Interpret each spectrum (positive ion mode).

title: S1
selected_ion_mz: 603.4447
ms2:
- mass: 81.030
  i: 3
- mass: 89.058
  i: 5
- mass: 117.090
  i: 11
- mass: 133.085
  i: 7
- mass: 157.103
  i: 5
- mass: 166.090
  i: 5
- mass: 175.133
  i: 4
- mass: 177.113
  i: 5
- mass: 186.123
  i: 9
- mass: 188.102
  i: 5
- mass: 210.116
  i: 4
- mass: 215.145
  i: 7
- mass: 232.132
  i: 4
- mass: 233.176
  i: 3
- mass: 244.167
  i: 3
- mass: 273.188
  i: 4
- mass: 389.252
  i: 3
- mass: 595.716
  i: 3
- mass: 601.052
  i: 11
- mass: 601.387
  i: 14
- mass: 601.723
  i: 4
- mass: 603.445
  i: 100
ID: Best ion formula, uncertain: C31H64NaO9+. Another ion of the same compound would help confirm this. Eluted at 434 s.

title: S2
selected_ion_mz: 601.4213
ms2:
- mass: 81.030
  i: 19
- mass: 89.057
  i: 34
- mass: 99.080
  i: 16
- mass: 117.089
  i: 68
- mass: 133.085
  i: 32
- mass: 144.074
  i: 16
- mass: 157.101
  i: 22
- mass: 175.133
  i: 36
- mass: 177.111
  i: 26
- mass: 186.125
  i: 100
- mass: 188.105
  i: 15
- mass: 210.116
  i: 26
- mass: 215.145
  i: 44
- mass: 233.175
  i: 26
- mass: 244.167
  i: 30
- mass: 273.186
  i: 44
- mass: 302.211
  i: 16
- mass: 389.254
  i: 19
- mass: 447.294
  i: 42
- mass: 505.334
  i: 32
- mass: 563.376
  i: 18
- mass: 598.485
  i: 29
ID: Small ions: 157.101 C12H13+, 99.080 C6H11O+. Eluted at 435 s.

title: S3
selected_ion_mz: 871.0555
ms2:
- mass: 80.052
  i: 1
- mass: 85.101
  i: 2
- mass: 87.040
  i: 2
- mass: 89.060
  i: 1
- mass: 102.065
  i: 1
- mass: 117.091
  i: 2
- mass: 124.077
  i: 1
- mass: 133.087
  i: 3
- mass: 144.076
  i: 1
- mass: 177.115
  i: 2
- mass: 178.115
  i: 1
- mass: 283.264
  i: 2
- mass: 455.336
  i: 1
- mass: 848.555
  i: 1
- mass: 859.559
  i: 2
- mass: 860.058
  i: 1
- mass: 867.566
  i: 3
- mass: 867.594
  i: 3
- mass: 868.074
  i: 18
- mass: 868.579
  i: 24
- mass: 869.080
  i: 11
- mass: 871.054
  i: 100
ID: Small ions: 89.060 C4H9O2+, 85.101 C6H13+. Eluted at 435 s.

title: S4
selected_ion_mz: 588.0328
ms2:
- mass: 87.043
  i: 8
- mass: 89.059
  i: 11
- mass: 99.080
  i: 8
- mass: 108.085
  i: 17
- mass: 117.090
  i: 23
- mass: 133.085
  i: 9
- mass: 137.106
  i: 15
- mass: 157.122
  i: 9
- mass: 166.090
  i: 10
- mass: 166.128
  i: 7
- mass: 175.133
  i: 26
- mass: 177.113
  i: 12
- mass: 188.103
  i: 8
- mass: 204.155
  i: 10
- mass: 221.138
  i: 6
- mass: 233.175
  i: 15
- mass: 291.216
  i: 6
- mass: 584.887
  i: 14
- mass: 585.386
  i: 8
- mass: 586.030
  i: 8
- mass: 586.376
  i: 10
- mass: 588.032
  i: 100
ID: Small ions: 89.059 C4H9O2+, 87.043 C4H7O2+. Eluted at 435 s.

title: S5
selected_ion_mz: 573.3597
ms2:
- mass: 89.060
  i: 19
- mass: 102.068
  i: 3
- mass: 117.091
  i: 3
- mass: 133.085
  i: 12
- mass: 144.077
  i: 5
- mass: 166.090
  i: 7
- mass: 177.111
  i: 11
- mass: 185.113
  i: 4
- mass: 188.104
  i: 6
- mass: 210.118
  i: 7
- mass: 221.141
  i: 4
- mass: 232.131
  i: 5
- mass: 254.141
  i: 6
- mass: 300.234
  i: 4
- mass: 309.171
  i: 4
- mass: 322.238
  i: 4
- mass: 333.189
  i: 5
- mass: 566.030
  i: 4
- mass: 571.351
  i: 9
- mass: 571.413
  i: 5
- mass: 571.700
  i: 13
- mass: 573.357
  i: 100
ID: Small ions: 117.091 C6H13O2+, 89.060 C4H9O2+. Eluted at 435 s.

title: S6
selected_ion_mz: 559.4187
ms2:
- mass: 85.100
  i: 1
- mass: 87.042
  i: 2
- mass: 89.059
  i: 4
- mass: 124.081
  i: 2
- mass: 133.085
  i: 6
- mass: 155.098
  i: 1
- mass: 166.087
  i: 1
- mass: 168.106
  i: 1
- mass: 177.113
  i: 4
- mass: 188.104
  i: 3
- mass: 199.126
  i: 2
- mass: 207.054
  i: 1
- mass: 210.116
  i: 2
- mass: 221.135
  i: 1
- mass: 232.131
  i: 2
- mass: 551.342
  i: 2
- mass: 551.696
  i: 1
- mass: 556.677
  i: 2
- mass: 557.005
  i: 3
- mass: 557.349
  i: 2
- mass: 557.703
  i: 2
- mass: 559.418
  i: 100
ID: Best ion formula, uncertain: C29H60NaO8+. This scan alone may not settle the call. Eluted at 436 s.

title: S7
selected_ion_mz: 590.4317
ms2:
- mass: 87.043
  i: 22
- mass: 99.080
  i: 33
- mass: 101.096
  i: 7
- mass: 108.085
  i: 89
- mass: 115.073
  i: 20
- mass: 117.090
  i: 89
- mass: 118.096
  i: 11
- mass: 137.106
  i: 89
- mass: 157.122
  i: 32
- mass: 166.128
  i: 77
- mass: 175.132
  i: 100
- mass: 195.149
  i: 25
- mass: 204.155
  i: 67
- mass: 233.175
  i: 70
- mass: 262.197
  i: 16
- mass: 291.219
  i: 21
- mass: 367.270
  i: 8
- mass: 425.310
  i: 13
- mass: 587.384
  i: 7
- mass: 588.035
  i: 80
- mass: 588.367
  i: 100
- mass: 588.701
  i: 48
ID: Small ions: 157.122 C9H17O2+, 101.096 C6H13O+, 87.043 C4H7O2+. Eluted at 437 s.

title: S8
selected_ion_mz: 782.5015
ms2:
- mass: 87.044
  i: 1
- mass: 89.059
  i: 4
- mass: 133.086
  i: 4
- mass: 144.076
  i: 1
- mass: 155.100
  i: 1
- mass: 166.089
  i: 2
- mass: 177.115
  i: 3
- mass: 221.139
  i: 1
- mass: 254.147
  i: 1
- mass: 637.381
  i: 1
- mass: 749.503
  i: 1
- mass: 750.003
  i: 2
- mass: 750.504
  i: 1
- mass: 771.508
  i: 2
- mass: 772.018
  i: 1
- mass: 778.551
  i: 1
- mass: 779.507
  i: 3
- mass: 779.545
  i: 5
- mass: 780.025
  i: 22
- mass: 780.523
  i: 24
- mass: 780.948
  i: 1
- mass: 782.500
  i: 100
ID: Small ions: 133.086 C6H13O3+, 89.059 C4H9O2+. Eluted at 439 s.

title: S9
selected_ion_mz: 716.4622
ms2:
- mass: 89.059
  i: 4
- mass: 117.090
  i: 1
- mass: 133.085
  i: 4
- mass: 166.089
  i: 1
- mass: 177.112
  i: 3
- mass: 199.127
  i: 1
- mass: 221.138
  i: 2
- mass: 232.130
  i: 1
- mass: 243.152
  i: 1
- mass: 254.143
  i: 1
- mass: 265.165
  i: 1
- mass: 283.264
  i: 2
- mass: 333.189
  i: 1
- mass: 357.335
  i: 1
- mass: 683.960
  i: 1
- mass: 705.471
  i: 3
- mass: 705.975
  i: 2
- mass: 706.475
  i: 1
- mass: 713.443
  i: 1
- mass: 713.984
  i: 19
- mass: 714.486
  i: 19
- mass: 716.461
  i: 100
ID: Best ion formula, uncertain: C34H70NO12S+. This scan alone may not settle the call. Eluted at 442 s.

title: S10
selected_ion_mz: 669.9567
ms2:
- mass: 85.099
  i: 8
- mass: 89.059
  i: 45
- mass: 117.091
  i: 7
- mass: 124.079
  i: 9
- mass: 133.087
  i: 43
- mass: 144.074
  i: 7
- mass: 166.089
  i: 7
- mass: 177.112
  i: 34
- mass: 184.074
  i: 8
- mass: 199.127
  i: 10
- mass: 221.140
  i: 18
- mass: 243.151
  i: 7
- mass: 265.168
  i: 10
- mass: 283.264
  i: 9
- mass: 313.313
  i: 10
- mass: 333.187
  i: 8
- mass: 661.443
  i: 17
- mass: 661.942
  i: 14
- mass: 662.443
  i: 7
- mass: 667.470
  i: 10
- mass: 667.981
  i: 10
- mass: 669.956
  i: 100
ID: Small ions: 117.091 C6H13O2+, 89.059 C4H9O2+. Eluted at 443 s.

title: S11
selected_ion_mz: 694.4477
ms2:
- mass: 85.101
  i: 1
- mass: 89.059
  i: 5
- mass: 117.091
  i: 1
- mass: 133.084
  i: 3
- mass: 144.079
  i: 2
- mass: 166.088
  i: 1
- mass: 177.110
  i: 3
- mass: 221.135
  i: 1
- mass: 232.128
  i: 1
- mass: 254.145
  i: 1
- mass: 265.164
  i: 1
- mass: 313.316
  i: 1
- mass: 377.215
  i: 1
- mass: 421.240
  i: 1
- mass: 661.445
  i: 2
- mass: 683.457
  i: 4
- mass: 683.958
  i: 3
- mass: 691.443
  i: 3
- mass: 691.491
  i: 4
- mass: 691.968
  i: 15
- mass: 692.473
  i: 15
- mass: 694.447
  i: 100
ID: Small ions: 117.091 C6H13O2+, 89.059 C4H9O2+, 85.101 C6H13+. Eluted at 444 s.

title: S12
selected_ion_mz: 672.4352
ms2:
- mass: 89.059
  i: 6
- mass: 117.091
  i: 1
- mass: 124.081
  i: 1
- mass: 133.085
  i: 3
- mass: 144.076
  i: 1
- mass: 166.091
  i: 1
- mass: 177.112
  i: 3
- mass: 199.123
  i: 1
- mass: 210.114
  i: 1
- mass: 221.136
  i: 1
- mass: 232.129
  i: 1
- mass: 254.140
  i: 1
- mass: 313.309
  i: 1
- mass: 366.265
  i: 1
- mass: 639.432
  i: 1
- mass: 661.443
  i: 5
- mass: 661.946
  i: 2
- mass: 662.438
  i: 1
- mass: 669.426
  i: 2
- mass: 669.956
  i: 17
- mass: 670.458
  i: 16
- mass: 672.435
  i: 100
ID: Small ions: 144.076 C5H10N3O2+, 117.091 C6H13O2+, 89.059 C4H9O2+. Eluted at 444 s.

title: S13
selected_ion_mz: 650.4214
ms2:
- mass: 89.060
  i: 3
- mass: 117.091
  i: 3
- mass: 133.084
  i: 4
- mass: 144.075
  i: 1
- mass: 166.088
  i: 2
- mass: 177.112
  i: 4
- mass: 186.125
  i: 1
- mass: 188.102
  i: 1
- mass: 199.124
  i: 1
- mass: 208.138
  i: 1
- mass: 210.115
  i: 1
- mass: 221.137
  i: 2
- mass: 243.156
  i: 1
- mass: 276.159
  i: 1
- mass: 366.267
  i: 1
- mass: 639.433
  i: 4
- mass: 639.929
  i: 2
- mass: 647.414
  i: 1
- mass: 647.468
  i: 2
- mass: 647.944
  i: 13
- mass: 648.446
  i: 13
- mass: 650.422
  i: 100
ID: Small ions: 117.091 C6H13O2+, 89.060 C4H9O2+. Eluted at 445 s.

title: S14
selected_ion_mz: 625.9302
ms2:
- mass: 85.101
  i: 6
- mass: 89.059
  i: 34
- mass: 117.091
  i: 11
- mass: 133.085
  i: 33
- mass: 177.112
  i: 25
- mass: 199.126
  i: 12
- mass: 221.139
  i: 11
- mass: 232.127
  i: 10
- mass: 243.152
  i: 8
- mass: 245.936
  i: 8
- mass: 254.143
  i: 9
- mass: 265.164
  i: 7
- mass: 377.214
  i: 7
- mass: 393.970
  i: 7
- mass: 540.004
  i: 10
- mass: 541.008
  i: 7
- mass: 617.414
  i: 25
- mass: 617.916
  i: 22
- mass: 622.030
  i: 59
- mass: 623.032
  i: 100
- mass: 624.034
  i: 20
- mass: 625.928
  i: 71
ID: Small ions: 117.091 C6H13O2+, 89.059 C4H9O2+, 85.101 C6H13+. Eluted at 445 s.

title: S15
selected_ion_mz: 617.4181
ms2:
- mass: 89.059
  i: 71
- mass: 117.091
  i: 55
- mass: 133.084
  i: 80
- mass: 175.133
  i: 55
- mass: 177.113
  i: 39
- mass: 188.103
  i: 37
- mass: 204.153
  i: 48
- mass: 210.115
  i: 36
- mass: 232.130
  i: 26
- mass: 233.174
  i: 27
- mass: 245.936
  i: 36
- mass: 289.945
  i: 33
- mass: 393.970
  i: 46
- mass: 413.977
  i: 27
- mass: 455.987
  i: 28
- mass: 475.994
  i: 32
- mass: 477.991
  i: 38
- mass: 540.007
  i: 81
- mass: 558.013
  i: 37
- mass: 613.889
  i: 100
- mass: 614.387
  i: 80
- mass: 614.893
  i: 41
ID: Small ions: 117.091 C6H13O2+. Eluted at 445 s.
